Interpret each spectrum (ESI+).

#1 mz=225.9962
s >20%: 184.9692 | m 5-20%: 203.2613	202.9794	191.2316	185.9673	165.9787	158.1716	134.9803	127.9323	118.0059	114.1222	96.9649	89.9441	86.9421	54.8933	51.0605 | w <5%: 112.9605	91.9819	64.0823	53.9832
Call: Likely inorganic or metal-containing ion. RT = 45.9 min

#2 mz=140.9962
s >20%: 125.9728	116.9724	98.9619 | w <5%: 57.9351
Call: Likely inorganic or metal-containing ion. RT = 37.9 min

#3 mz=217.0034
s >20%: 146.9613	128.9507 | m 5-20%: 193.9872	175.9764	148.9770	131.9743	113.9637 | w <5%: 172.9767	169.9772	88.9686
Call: Likely inorganic or metal-containing ion. RT = 39.9 min

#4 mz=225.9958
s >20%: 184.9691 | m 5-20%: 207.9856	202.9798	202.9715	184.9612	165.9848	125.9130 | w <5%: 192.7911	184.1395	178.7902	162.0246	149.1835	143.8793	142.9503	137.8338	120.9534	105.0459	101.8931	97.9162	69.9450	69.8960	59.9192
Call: Likely iron adduct ion: FeC11H8NO+. RT = 39.7 min

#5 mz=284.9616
s >20%: 222.9686	186.9922	160.9766 | m 5-20%: 258.7310	257.2788	257.2701	257.2305	257.1662	234.8980	210.0912	165.9782	128.8949	125.9089	124.9999	89.9448	77.9560	69.8996 | w <5%: 257.1288	236.0260	170.1726	157.1612	133.0453
Call: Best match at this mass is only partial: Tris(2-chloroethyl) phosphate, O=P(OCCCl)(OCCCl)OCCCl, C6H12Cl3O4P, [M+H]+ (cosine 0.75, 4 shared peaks). No formula scored well. RT = 44.7 min

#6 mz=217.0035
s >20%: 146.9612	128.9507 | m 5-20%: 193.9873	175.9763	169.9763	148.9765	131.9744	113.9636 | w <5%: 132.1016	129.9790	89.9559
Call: Likely inorganic or metal-containing ion. RT = 41.5 min

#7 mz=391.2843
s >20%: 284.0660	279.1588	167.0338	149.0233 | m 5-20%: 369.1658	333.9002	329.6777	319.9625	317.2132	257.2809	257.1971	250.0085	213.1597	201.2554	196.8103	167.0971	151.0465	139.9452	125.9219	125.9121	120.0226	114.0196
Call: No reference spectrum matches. Formula candidates: C24H39O4+ (score 0.10, explains 30%). RT = 45.5 min

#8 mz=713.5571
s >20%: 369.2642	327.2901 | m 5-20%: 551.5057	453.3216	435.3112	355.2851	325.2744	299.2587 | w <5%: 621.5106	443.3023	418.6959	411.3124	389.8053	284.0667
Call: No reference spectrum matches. Formula candidates: C41H77O9+ (score 0.39, explains 78%). RT = 30.8 min

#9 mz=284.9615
s >20%: 222.9687	160.9766 | m 5-20%: 257.2610	232.1120	187.9940	186.9922	180.2249	166.0063	146.8211	143.8668	131.8215	128.8784	126.8950	124.9999	91.1133	89.9459	88.9211
Call: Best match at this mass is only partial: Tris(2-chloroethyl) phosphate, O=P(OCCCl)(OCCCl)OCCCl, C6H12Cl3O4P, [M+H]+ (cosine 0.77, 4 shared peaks). No formula scored well. RT = 44.1 min

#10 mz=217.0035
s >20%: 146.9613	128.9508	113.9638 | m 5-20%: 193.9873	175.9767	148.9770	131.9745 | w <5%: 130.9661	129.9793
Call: Likely inorganic or metal-containing ion. RT = 40.8 min

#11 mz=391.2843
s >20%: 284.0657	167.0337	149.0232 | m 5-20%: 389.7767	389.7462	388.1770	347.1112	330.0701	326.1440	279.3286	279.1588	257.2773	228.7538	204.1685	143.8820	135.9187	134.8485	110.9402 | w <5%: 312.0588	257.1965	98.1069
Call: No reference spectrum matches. Formula candidates: C24H39O4+ (score 0.08, explains 29%). RT = 44.4 min

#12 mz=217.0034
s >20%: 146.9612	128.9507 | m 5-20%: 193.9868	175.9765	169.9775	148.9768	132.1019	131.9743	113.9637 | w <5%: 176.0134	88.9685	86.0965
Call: Likely inorganic or metal-containing ion. RT = 39.3 min

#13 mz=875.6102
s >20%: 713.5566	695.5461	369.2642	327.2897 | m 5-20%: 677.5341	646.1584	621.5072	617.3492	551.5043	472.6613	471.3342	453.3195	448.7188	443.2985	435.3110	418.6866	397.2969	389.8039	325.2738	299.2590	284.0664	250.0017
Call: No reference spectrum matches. No formula scored well. Mass differences fit C6H10O5 to 713.5566, C6H12O6 to 695.5461, C12H20O10 to 551.5043. RT = 30.0 min

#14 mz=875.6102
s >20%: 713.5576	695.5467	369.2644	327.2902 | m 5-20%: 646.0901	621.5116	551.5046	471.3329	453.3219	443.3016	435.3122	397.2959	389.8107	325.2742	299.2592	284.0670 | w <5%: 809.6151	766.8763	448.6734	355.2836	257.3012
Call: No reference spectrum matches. No formula scored well. Mass differences fit C6H10O5 to 713.5576, C6H12O6 to 695.5467, C12H20O10 to 551.5046. RT = 31.3 min

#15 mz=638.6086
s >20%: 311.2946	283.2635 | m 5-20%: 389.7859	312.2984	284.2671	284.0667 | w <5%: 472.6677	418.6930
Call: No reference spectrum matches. Formula candidates: C40H80NO4+ (score 0.33, explains 42%). RT = 35.1 min

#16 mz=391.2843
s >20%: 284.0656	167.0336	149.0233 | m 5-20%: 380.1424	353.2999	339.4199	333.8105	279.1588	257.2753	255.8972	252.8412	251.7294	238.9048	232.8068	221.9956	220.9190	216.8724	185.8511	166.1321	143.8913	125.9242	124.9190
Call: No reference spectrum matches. Formula candidates: C24H39O4+ (score 0.08, explains 30%). RT = 41.6 min

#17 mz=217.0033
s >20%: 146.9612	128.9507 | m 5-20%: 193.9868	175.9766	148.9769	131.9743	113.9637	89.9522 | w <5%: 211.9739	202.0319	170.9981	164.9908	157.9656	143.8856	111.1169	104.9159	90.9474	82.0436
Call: Likely inorganic or metal-containing ion. RT = 42.4 min

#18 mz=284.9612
s >20%: 222.9684	160.9766 | m 5-20%: 280.1469	262.9785	257.2599	213.8403	211.8160	200.9996	186.9919	185.0829	146.9553	143.8879	135.1689	129.1352	129.0042	124.9998	111.1106	106.9074	89.9528	89.9493
Call: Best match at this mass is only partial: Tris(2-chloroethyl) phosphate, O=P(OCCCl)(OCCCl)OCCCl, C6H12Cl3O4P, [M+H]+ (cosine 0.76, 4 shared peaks). No formula scored well. RT = 41.9 min

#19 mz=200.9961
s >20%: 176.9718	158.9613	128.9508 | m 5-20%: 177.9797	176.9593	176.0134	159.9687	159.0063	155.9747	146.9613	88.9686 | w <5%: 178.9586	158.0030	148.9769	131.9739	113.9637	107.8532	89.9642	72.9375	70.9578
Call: Likely inorganic or metal-containing ion. RT = 38.4 min

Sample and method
Organism: Microbacterium testaceum
Study design: Actinobacteria isolated from ancient polar environments were cultured and their extracts profiled by LC-MS to assess specialized metabolite potential. Each isolate has two runs, and the study compares metabolite profiles across isolates and taxa.
Strain: KRD174
Project: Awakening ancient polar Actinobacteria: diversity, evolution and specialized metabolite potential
